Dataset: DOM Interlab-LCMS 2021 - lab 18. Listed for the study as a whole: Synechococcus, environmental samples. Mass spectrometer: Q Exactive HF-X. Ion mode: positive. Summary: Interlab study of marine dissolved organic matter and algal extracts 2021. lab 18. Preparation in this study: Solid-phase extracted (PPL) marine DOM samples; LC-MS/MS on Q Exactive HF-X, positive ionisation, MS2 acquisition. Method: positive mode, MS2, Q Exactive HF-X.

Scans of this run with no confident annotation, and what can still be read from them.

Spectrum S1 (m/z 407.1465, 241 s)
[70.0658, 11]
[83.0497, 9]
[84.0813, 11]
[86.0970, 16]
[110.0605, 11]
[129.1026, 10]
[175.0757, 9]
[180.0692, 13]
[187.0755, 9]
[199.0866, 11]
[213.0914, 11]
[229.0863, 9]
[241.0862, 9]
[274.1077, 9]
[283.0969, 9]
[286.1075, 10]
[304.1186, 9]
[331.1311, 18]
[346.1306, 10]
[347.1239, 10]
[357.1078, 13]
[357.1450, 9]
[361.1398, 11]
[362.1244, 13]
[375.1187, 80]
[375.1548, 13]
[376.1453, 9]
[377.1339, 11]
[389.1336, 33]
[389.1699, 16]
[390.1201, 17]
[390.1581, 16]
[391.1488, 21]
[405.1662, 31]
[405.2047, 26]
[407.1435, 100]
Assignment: Best ion formula, uncertain: C19H23N2O8+. (p = 0.82).
Assigned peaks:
70.0658 C4H8N+
83.0497 C5H7O+
84.0813 C5H10N+
86.0970 C5H12N+
110.0605 C6H8NO+
129.1026 C6H13N2O+
175.0757 C11H11O2+
180.0692 C12H8N2+•
187.0755 C12H11O2+
199.0866 C12H11N2O+
213.0914 C14H13O2+
229.0863 C14H13O3+
241.0862 C15H13O3+
274.1077 C15H16NO4+
283.0969 C17H15O4+
286.1075 C16H16NO4+
304.1186 C16H18NO5+
331.1311 C17H19N2O5+
346.1306 C18H20NO6+
347.1239 C17H19N2O6+
357.1078 C18H17N2O6+
361.1398 C18H21N2O6+
362.1244 C18H20NO7+
375.1187 C18H19N2O7+
377.1339 C18H21N2O7+
389.1336 C19H21N2O7+
390.1201 C19H20NO8+
407.1435 precursor

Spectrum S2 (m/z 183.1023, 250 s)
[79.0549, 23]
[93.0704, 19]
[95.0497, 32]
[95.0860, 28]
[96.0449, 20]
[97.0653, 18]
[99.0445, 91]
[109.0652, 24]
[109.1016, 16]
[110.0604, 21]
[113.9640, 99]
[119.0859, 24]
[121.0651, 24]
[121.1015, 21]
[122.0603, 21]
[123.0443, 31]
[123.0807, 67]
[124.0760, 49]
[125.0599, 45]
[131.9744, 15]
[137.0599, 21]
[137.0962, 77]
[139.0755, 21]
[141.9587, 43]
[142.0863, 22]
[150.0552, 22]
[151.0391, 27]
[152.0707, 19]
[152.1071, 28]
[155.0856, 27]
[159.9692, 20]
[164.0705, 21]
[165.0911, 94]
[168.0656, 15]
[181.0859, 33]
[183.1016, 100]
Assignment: The ion is C10H15O3+. (p = 0.99).
Assigned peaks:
79.0549 C6H7+
93.0704 C7H9+
95.0497 C6H7O+
95.0860 C7H11+
97.0653 C6H9O+
99.0445 C5H7O2+
109.0652 C7H9O+
109.1016 C8H13+
119.0859 C9H11+
121.0651 C8H9O+
121.1015 C9H13+
123.0443 C7H7O2+
123.0807 C8H11O+
125.0599 C7H9O2+
137.0599 C8H9O2+
137.0962 C9H13O+
139.0755 C8H11O2+
165.0911 C10H13O2+
183.1016 precursor

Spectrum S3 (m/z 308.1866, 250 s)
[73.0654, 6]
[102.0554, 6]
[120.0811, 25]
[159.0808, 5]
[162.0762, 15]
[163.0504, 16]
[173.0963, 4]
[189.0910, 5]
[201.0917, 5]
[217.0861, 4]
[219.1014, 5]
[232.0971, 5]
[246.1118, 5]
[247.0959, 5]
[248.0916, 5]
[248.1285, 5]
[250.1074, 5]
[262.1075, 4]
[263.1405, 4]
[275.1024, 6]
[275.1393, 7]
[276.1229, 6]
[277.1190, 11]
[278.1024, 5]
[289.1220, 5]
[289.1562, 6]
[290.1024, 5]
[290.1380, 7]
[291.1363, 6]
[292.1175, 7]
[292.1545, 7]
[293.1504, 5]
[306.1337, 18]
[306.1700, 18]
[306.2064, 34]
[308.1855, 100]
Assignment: Best ion formula, uncertain: C17H26NO4+.

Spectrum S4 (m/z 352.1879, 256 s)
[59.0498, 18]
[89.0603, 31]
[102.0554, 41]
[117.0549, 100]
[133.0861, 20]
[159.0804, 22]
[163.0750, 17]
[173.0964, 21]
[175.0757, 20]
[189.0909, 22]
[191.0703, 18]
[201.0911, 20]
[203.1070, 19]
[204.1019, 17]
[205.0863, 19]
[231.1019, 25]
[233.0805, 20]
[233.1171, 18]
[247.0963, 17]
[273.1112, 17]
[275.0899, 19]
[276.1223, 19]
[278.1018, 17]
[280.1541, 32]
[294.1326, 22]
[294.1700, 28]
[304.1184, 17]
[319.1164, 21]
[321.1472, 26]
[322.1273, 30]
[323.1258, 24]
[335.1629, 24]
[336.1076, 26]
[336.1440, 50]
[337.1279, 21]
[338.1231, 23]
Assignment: Best ion formula, uncertain: C17H26N3O5+. (p = 0.63).
Assigned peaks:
59.0498 C3H7O+
102.0554 C4H8NO2+
117.0549 C5H9O3+
159.0804 C11H11O+
163.0750 C10H11O2+
173.0964 C12H13O+
175.0757 C11H11O2+
189.0909 C12H13O2+
191.0703 C11H11O3+
201.0911 C13H13O2+
203.1070 C13H15O2+
204.1019 C12H14NO2+
205.0863 C12H13O3+
231.1019 C14H15O3+
233.0805 C13H13O4+
233.1171 C14H17O3+
247.0963 C14H15O4+
276.1223 C15H18NO4+
278.1018 C14H16NO5+
280.1541 C15H22NO4+
294.1326 C15H20NO5+
294.1700 C16H24NO4+
321.1472 C16H21N2O5+
335.1629 C17H23N2O5+

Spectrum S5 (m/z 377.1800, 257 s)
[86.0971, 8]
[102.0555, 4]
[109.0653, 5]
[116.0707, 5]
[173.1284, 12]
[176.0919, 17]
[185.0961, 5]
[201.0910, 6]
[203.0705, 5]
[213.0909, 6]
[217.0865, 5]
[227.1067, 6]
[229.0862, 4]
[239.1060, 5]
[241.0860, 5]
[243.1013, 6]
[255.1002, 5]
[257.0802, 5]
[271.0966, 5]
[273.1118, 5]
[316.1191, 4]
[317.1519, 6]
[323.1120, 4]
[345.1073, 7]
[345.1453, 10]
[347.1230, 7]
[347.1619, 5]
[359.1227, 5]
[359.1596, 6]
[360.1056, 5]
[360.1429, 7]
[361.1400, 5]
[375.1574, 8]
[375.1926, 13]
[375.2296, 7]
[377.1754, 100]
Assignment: Low-mass fragments fit 116.0707 C5H10NO2+, 109.0653 C7H9O+, 102.0555 C4H8NO2+, 86.0971 C5H12N+. No confident formula. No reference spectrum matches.

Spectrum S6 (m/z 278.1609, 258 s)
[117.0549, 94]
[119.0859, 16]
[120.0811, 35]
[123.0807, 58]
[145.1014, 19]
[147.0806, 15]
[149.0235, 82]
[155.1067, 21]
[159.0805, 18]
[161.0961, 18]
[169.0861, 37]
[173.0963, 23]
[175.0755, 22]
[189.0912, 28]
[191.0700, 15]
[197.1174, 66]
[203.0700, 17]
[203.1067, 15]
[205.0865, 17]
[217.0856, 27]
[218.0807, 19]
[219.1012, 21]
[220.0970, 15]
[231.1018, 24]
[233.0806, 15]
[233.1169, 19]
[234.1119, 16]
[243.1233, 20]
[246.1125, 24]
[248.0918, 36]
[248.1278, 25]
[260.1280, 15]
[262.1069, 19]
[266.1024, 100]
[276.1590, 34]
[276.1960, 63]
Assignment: Best ion formula, uncertain: C12H24NO6+. This spectrum alone may not be enough to confirm it.

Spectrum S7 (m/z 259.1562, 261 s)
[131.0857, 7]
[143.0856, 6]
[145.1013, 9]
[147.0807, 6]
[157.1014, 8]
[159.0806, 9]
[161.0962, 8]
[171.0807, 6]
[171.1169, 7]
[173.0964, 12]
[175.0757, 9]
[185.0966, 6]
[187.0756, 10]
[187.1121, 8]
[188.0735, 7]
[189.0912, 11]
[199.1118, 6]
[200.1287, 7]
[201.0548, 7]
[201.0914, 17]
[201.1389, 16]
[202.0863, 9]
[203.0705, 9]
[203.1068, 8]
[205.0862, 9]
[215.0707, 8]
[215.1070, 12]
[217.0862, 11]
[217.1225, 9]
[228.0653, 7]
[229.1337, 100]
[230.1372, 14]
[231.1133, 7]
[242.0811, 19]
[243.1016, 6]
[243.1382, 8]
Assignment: Ranked ion formulas (unconfirmed): C14H19N4O+ (score 0.46, explains 58%). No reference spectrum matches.

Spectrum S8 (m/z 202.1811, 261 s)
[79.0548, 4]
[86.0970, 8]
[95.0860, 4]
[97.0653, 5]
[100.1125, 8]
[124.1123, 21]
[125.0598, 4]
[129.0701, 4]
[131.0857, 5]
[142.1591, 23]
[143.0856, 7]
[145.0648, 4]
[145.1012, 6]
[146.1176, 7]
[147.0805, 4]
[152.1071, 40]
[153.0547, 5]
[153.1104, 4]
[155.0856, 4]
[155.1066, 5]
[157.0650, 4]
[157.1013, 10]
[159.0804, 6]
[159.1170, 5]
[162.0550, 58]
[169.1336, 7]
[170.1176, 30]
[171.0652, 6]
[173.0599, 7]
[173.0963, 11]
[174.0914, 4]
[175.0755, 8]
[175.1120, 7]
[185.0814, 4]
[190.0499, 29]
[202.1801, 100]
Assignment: Best ion formula, uncertain: C11H24NO2+.

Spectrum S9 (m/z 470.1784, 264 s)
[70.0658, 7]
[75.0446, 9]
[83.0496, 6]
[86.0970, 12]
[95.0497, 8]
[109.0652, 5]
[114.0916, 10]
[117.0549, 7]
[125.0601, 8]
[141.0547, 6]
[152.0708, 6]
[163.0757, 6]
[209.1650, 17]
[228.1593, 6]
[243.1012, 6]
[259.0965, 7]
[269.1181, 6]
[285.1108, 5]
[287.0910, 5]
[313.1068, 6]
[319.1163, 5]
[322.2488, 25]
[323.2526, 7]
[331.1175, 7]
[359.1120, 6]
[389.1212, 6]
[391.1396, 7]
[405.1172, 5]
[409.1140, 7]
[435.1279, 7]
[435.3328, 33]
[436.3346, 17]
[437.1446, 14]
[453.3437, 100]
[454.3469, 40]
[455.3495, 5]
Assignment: Low-mass fragments fit 117.0549 C5H9O3+, 95.0497 C6H7O+, 86.0970 C5H12N+, 83.0496 C5H7O+, 75.0446 C3H7O2+, 70.0658 C4H8N+. No confident formula. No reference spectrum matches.

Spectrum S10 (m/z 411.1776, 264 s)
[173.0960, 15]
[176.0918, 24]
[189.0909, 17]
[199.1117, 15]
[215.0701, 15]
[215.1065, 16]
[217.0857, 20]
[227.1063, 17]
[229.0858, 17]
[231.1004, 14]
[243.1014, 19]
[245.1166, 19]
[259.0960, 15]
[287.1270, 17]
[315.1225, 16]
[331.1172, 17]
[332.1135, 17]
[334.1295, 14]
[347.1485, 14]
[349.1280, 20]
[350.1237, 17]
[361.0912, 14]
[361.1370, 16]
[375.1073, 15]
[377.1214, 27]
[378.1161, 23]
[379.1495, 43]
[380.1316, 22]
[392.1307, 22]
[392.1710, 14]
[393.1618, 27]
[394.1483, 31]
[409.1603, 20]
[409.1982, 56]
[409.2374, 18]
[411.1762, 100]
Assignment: Neutral losses: CH4O to 379.1495. No confident formula. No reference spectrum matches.

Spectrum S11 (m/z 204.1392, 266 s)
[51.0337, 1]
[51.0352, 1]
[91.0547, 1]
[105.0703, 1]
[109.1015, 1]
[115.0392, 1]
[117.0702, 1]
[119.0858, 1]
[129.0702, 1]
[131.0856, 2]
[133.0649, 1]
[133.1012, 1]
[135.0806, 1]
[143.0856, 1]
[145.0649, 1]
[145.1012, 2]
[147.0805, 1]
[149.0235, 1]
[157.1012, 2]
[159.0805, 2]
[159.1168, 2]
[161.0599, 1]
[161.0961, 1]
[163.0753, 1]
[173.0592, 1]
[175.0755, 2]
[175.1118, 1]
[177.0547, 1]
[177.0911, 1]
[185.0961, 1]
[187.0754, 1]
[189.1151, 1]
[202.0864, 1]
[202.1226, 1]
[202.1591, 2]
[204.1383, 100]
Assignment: Ion C13H18NO+, likely [M+H]+ of C13H17NO; structure open. (p = 0.83).
Assigned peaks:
91.0547 C7H7+
105.0703 C8H9+
109.1015 C8H13+
117.0702 C9H9+
119.0858 C9H11+
129.0702 C10H9+
131.0856 C10H11+
133.0649 C9H9O+
133.1012 C10H13+
135.0806 C9H11O+
143.0856 C11H11+
145.0649 C10H9O+
145.1012 C11H13+
147.0805 C10H11O+
157.1012 C12H13+
159.0805 C11H11O+
159.1168 C12H15+
161.0961 C11H13O+
175.1118 C12H15O+
189.1151 C12H15NO+•
204.1383 precursor

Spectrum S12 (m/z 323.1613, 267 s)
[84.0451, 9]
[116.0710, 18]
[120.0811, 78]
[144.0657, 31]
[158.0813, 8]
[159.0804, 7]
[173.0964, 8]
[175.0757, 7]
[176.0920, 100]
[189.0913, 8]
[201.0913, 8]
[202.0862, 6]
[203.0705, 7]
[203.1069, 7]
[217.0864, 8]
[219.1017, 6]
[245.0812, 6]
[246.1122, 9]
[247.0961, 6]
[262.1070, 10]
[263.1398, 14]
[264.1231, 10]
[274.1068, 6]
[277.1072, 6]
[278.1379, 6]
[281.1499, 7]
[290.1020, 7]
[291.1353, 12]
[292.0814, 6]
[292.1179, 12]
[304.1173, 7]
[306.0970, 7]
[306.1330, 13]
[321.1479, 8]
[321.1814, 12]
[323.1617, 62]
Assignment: [M+H]+ of C16H22N2O5; a weak lead is COC(=O)CCC(NC(=O)C(N)Cc1ccccc1)C(=O)OC or something close to it. Class: Carboxylic acids and derivatives. (p = 0.67).
Candidates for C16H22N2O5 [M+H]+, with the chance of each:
67% COC(=O)CCC(NC(=O)C(N)Cc1ccccc1)C(=O)OC
33% not listed
Assigned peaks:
84.0451 C4H6NO+
116.0710 C5H10NO2+
120.0811 C8H10N+
144.0657 C6H10NO3+
158.0813 C7H12NO3+
159.0804 C11H11O+
173.0964 C12H13O+
175.0757 C11H11O2+
176.0920 C7H14NO4+
189.0913 C12H13O2+
201.0913 C13H13O2+
202.0862 C12H12NO2+
203.0705 C12H11O3+
203.1069 C13H15O2+
217.0864 C13H13O3+
219.1017 C13H15O3+
245.0812 C14H13O4+
246.1122 C14H16NO3+
247.0961 C14H15O4+
262.1070 C14H16NO4+
263.1398 C14H19N2O3+
264.1231 C14H18NO4+
274.1068 C15H16NO4+
277.1072 C15H17O5+
278.1379 C15H20NO4+
281.1499 C14H21N2O4+
291.1353 C15H19N2O4+
292.1179 C15H18NO5+
306.1330 C16H20NO5+
323.1617 precursor

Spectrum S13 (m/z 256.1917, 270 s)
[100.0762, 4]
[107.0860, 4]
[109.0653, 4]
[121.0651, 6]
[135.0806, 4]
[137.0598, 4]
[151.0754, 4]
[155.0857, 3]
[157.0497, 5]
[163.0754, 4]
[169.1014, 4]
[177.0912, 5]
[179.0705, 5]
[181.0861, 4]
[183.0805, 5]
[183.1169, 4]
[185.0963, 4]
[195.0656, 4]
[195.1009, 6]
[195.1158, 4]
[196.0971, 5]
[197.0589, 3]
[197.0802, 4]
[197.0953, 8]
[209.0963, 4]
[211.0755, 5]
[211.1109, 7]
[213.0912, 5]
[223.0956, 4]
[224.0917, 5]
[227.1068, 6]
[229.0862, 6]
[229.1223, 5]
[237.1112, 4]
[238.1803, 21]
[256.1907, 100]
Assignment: Best ion formula, uncertain: C14H26NO3+.

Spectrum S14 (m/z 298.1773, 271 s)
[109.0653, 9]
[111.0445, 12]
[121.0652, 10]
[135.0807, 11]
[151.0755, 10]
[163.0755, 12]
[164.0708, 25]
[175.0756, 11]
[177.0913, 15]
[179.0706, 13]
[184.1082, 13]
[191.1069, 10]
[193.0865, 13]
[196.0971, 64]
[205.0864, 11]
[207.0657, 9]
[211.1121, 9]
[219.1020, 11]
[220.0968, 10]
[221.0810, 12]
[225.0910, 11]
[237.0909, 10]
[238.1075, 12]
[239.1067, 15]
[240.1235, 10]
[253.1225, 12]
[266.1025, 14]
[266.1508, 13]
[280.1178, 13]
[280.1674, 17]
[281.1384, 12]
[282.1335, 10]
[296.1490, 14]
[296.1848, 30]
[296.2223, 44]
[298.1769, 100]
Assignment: Neutral losses: H2O to 280.1674, CH4O to 266.1508. Low-mass fragments fit 111.0445 C6H7O2+, 109.0653 C7H9O+. No confident formula. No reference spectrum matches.

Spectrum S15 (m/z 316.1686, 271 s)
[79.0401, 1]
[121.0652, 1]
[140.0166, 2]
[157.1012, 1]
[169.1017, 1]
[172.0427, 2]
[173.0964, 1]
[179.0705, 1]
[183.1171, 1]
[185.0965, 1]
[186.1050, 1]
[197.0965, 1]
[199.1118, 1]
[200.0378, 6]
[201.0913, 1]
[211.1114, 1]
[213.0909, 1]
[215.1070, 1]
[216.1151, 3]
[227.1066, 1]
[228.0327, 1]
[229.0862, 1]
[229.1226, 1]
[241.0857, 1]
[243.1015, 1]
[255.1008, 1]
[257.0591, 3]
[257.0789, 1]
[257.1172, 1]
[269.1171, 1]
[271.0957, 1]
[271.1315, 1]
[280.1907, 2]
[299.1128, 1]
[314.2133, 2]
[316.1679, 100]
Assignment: Neutral losses: HCl to 280.1907. Low-mass fragments fit 169.1017 C13H13+, 157.1012 C12H13+, 79.0401 C2H7O3+. No confident formula. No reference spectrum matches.

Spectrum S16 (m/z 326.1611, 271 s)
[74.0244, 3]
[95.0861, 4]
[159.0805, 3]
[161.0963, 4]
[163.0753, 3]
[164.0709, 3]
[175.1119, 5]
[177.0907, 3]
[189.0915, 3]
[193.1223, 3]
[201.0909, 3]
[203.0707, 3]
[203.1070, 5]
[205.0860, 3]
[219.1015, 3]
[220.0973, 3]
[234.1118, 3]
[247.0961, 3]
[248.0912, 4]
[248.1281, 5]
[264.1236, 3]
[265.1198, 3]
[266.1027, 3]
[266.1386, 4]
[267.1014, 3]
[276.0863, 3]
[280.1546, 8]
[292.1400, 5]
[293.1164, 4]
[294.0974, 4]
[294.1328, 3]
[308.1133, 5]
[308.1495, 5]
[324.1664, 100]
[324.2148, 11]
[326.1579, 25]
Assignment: Best ion formula, uncertain: C16H24NO6+. Much of the strong signal is not assigned to this ion.
